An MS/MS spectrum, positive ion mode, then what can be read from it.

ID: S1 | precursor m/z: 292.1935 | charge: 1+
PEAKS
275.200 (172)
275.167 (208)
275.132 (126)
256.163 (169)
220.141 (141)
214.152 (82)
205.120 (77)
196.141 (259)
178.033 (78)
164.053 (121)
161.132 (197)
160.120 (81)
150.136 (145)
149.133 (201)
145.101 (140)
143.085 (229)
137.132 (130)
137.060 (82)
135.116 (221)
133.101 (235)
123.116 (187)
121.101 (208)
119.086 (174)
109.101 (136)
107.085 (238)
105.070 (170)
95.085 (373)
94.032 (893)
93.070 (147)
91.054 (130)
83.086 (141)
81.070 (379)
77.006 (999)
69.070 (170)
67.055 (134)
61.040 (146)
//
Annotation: C14H30NO3S+; most likely C14H29NO3S as [M+H]+. No structure assigned. A better scan would help confirm this. Confidence 0.72. Observed at 4.2 min.
Assigned peaks: 67.055 C5H7+ | 69.070 C5H9+ | 77.006 C2H5OS+ | 81.070 C6H9+ | 83.086 C6H11+ | 91.054 C7H7+ | 93.070 C7H9+ | 94.032 C2H8NOS+ | 95.085 C7H11+ | 105.070 C8H9+ | 107.085 C8H11+ | 109.101 C8H13+ | 119.086 C9H11+ | 121.101 C9H13+ | 123.116 C9H15+ | 133.101 C10H13+ | 135.116 C10H15+ | 137.060 C8H9O2+ | 137.132 C10H17+ | 143.085 C11H11+ | 145.101 C11H13+ | 149.133 C11H17+ | 161.132 C12H17+ | 275.167 C14H27O3S+

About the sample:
Source: Homo sapiens
Acquired on: Q Exactive
Material: urine
Method: C18 RP-UHPLC, positive mode, Q Exactive
Clinical group: no diabetes, overweight
Study: IIN - Seed Urine Data
